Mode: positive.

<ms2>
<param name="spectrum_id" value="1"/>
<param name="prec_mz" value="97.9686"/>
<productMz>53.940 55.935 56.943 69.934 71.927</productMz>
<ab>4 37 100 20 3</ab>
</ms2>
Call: Likely inorganic or metal-containing ion.

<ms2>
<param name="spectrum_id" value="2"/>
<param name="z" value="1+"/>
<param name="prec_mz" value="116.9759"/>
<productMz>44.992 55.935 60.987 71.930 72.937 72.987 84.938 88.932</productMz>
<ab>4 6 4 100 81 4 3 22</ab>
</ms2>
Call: Likely inorganic or metal-containing ion.

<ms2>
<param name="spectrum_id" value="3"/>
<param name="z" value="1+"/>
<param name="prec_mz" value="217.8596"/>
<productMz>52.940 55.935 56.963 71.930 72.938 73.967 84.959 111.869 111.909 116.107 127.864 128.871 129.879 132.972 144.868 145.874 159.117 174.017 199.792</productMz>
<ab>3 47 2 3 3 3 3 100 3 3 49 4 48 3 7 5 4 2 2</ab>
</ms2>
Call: Likely inorganic or metal-containing ion.

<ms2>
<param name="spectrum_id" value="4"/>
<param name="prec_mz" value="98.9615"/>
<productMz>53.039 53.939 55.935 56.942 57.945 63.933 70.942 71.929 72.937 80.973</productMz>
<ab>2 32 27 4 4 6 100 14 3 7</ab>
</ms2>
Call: Likely inorganic or metal-containing ion.

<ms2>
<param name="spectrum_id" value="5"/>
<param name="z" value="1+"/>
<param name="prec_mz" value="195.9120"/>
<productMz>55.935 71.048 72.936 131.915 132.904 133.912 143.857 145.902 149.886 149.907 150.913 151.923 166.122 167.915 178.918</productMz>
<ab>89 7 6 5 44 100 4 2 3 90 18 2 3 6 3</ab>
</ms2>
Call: Likely inorganic or metal-containing ion.

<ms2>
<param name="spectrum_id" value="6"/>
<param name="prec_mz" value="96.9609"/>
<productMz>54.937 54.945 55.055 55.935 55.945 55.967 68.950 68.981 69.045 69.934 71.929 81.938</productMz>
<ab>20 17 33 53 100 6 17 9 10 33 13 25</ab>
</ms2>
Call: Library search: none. No formula scored well.

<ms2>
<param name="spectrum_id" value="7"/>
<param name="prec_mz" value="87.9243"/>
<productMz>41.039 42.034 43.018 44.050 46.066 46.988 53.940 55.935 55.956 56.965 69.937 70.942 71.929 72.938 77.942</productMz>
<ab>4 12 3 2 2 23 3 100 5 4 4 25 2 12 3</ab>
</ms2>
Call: Likely inorganic or metal-containing ion.

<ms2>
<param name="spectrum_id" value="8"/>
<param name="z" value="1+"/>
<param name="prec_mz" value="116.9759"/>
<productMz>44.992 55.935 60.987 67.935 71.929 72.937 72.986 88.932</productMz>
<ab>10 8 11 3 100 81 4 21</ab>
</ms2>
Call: Likely inorganic or metal-containing ion.

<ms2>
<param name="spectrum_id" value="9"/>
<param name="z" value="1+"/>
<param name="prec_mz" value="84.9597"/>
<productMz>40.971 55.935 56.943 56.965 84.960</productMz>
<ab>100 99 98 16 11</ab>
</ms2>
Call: Likely inorganic or metal-containing ion.

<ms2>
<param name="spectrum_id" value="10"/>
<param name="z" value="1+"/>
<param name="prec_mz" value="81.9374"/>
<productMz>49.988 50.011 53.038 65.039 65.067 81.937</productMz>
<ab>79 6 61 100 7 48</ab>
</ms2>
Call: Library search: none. No formula scored well.

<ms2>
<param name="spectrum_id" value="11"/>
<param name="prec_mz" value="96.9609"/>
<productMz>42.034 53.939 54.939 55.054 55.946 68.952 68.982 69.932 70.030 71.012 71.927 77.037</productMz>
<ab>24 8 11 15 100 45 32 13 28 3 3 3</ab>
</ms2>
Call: Likely inorganic or metal-containing ion.

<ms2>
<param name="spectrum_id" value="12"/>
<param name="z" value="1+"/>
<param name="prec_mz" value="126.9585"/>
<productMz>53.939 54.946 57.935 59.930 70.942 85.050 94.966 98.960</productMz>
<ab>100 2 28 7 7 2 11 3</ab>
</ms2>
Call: Likely inorganic or metal-containing ion.

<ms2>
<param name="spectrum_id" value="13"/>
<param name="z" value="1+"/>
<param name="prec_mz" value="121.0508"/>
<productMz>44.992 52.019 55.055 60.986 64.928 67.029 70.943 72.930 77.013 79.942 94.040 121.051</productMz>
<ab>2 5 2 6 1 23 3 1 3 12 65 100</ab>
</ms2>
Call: [M+H]+ of C5H4N4; best candidate, uncertain: Purine, c1ncc2nc[nH]c2n1. This spectrum alone may not be enough to confirm it.
Chance of each structure for C5H4N4 [M+H]+: Purine, c1ncc2nc[nH]c2n1 (55%) | 4-aminopyrimidine-5-carbonitrile, N#Cc1cncnc1N (3%) | other (42%)
Assigned peaks: 121.051 C5H5N4+ (precursor) | 94.040 C4H4N3+ | 77.013 C4HN2+ | 67.029 C3H3N2+ | 52.019 C3H2N+

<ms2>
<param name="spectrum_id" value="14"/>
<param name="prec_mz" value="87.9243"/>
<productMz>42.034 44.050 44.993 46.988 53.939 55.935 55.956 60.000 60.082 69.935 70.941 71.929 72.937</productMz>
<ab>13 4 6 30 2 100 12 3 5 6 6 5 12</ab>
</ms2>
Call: Likely inorganic or metal-containing ion.

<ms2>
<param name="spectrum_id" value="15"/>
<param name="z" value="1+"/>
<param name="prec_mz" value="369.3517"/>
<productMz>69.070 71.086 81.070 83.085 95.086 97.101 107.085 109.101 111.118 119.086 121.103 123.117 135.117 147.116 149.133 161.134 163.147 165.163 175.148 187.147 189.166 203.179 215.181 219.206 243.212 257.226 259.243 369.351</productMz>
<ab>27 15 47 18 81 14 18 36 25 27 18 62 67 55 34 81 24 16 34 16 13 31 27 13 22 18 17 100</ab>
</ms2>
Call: The ion is C27H45+. Class: Steroids and steroid derivatives.
Assigned peaks: 369.351 C27H45+ (precursor) | 257.226 C19H29+ | 203.179 C15H23+ | 175.148 C13H19+ | 165.163 C12H21+ | 149.133 C11H17+ | 147.116 C11H15+ | 135.117 C10H15+ | 123.117 C9H15+ | 119.086 C9H11+ | 111.118 C8H15+ | 109.101 C8H13+ | 107.085 C8H11+ | 97.101 C7H13+ | 95.086 C7H11+ | 83.085 C6H11+ | 81.070 C6H9+ | 71.086 C5H11+ | 69.070 C5H9+

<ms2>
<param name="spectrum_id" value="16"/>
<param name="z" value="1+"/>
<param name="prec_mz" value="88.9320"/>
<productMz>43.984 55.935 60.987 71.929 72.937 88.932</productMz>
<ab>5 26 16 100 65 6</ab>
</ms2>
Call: Likely inorganic or metal-containing ion.

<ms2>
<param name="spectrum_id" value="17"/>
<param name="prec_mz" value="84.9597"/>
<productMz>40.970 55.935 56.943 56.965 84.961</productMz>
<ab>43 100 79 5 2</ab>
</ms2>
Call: Likely inorganic or metal-containing ion.

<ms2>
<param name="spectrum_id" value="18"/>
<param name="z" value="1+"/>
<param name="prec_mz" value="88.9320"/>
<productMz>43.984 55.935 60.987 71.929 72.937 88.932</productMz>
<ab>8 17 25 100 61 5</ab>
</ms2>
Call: Likely inorganic or metal-containing ion.

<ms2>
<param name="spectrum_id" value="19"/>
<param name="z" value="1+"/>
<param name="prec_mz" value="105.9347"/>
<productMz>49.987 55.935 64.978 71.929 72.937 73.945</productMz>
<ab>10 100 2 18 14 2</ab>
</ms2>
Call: Likely inorganic or metal-containing ion.

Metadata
Species: Homo sapiens
Instrument: 6545 Q-TOF LC/MS
Dose: 30 uL injection
Title: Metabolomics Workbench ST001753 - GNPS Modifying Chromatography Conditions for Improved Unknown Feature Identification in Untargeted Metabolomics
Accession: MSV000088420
